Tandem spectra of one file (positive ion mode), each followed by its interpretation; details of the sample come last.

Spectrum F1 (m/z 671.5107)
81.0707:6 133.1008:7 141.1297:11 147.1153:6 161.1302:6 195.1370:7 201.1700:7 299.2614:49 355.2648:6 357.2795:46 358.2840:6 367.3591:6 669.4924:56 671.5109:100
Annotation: Fragments with one fitting formula: 81.0707 C6H9+. Retention 7.8 min.

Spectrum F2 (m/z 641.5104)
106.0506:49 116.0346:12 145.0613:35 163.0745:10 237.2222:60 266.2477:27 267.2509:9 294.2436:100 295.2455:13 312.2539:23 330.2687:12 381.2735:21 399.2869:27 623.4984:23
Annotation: Likely formula C36H68N2O7 ([M+H]+, ion C36H69N2O7+). Retention 7.8 min.
Chance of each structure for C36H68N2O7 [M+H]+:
  Topostin D (D640), CCCCCCCCCCCCCC(CC(=O)NCC(=O)NC(CO)C(=O)O)OC(=O)CCCCCCCCCCCC(C)C: 14%
  CC(C)CCCCCCCCCCCC(=O)OC(CCCCCCCCCCC(C)C)CC(=O)NCC(=O)NC(CO)C(=O)O: 14%
  NAGlySer 15:0/16:0, CCCCCCCCCCCCCCC(=O)OC(CCCCCCCC)CCCCCCC(=O)NCC(=O)NC(CO)C(=O)O: 4%
  not listed: 68%
Peaks:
  106.0506 C3H8NO3+
  116.0346 C4H6NO3+
  145.0613 C5H9N2O3+
  237.2222 C16H29O+
  266.2477 C17H32NO+
  294.2436 C18H32NO2+
  312.2539 C18H34NO3+
  330.2687 C21H34N2O+•
  399.2869 C21H39N2O5+
  623.4984 C36H67N2O6+ (H2O lost)

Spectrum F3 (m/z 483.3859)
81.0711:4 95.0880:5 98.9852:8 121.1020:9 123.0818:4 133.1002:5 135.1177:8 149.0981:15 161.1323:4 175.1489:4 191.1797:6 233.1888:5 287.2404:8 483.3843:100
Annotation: Ion formula probably C32H51O3+. The call may need more than this one scan. Retention 7.8 min.

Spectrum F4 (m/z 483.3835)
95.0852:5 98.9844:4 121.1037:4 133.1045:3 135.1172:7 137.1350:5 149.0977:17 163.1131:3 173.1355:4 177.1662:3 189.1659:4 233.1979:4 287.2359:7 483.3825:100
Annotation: Fragments with one fitting formula: 163.1131 C11H15O+, 149.0977 C10H13O+, 135.1172 C10H15+, 95.0852 C7H11+. Retention 7.8 min.

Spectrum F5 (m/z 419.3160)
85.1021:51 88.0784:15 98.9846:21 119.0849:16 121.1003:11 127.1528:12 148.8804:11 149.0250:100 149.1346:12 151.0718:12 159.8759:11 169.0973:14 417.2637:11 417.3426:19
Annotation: Likely formula C26H42O4 ([M+H]+, ion C26H43O4+). Some main peaks are unassigned, so the spectrum may be mixed. Retention 7.8 min.

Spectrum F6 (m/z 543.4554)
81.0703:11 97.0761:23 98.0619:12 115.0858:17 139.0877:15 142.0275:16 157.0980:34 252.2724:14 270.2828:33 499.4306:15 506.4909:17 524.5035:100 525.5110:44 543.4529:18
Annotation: Fragments with one fitting formula: 139.0877 C7H11N2O+, 115.0858 C5H11N2O+, 97.0761 C5H9N2+, 81.0703 C6H9+. Retention 7.8 min.

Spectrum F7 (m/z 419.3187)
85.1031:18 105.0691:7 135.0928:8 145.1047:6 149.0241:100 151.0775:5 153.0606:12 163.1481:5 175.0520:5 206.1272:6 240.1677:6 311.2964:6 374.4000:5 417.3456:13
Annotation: Ion formula C26H43O4+; adduct and structure open. This scan alone may not settle the call. Retention 7.9 min.
Peaks:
  105.0691 C8H9+
  149.0241 C8H5O3+
  163.1481 C12H19+
  311.2964 C20H39O2+

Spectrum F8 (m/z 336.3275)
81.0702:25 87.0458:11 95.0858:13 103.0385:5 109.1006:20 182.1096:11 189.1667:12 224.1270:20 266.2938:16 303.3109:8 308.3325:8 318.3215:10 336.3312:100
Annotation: Neutral losses: CO to 308.3325. Fragments with one fitting formula: 103.0385 C4H7O3+, 95.0858 C7H11+, 81.0702 C6H9+. Retention 7.9 min.

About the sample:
Organism: Homo sapiens
Mass spectrometer: maXis
Preparation in this study: Fecal extracts analysed by untargeted LC-MS/MS on a Bruker maXis qTOF mass spectrometer.
Study design: Fecal samples from American Gut participants were profiled by untargeted LC-MS/MS to demonstrate feature-based molecular networking. Participants are grouped by how many types of plants they eat per week, and other lifestyle factors are recorded.
Run details: material: feces; plant types per week: fewer than 5; method: maXis qTOF LC-MS/MS
Dataset: Feature-Based Molecular Networking Workshop - American Gut subset with metadata for plant consumption
Accession: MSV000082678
